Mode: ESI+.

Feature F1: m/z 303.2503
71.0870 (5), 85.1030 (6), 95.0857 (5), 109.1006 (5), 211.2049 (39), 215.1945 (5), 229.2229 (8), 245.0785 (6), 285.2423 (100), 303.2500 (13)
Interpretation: Tentatively the lipid MG 14:0 (C17H34O4, [M+H]+). This scan alone may not settle the call. Confidence 0.51. Elutes at 1325 s.
Fragment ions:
- 303.2500: C17H35O4+ (precursor)
- 285.2423: C17H33O3+ (loss of H2O)
- 211.2049: C14H27O+ (loss of C3H8O3)
- 109.1006: C8H13+
- 95.0857: C7H11+

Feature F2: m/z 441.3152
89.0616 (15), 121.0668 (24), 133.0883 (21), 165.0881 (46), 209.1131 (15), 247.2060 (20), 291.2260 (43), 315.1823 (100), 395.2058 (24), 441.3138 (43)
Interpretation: Tentative composition C25H45O6+. This scan alone may not settle the call. Elutes at 1343 s.

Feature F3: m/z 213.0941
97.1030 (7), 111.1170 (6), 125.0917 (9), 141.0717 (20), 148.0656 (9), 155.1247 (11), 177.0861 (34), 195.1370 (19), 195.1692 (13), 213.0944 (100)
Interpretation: By mass alone: 111.1170 C8H15+. Elutes at 1327 s.

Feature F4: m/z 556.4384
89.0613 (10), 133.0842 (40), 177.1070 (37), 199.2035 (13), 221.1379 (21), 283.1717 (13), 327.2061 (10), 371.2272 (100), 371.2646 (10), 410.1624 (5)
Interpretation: [M+NH4]+ of C28H58O9; a weak lead is Octaethylene glycol monododecyl ether, CCCCCCCCCCCCOCCOCCOCCOCCOCCOCCOCCOCCO or something close to it. Likely class: Organooxygen compounds. This scan alone may not settle the call. Confidence 0.63. Elutes at 1326 s.
Fragment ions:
- 371.2272: C16H35O9+
- 221.1379: C10H21O5+
Candidates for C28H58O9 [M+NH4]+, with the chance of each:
- Octaethylene glycol monododecyl ether, CCCCCCCCCCCCOCCOCCOCCOCCOCCOCCOCCOCCO (63%)
- none of these (37%)

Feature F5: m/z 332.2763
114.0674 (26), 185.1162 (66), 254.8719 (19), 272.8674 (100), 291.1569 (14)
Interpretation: Tentative composition C18H38NO4+. Elutes at 1354 s.

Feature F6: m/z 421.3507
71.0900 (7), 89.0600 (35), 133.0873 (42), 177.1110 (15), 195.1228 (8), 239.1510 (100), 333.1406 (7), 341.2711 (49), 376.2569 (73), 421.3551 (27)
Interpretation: Composition C23H49O6+; not identified further. This scan alone may not settle the call. Elutes at 1372 s.

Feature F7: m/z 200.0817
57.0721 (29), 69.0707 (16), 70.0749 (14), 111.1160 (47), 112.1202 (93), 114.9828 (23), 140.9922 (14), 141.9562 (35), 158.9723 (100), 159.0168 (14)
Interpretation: By mass alone: 111.1160 C8H15+, 69.0707 C5H9+. Elutes at 1339 s.

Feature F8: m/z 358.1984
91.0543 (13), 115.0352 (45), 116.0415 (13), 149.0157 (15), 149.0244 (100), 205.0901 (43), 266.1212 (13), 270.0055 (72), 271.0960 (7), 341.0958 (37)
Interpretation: Tentative composition C21H28NO4+. Elutes at 1350 s.

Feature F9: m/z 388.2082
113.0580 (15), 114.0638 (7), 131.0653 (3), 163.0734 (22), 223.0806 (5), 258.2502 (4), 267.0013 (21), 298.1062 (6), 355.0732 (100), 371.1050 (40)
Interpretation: Reads as siloxane background ion. Confidence 0.95. Elutes at 1321 s.

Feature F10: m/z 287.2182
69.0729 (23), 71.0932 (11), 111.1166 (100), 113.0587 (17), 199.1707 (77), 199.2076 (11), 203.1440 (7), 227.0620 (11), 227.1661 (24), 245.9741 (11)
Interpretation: Composition C16H31O4+; not identified further. This scan alone may not settle the call. Elutes at 1351 s.

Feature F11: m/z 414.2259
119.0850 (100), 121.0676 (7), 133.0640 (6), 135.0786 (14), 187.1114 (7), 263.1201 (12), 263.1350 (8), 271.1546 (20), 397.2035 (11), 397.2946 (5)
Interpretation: Tentative composition C24H32NO5+. This scan alone may not settle the call. Confidence 0.62. Elutes at 1358 s.
Fragment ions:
- 271.1546: C14H23O5+
- 187.1114: C13H15O+
- 133.0640: C9H9O+
- 119.0850: C9H11+

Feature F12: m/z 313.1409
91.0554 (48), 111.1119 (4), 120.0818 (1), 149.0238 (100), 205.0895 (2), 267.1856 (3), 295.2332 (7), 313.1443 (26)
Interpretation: [M+H]+ of C19H20O4; probably Benzyl butyl phthalate, CCCCOC(=O)c1ccccc1C(=O)OCc1ccccc1 or a near isomer. This scan alone may not settle the call. Confidence 0.84. Elutes at 1351 s.
Fragment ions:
- 313.1443: C19H21O4+ (precursor)
- 149.0238: C8H5O3+
Candidates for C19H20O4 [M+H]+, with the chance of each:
- Benzyl butyl phthalate, CCCCOC(=O)c1ccccc1C(=O)OCc1ccccc1 (84%)
- none of these (16%)

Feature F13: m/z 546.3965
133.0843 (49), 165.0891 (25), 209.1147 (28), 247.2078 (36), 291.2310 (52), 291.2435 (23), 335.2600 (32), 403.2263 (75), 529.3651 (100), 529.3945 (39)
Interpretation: Tentative composition C29H56NO8+. This ion alone may not settle the call. Some main peaks are unassigned, so the spectrum may be mixed. Elutes at 1344 s.

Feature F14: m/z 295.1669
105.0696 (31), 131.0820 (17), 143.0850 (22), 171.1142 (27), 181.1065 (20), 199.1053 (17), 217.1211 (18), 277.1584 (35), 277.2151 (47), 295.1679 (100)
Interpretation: Composition C20H23O2+; not identified further. Elutes at 1337 s.

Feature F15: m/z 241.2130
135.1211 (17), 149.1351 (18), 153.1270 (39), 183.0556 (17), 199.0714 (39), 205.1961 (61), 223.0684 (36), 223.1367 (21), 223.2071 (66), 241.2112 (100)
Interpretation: No annotation. Elutes at 1380 s.

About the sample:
Organism or sample type: Aspergillus sydowii
Acquired on: TripleTOF 5600
Sample: method: TripleTOF 5600+ positive, Phenyl-Hexyl nanoLC; treatment: 5.13 M NaCl; time: 4 days; strain: EXF-12860; material: culture supernatant
Data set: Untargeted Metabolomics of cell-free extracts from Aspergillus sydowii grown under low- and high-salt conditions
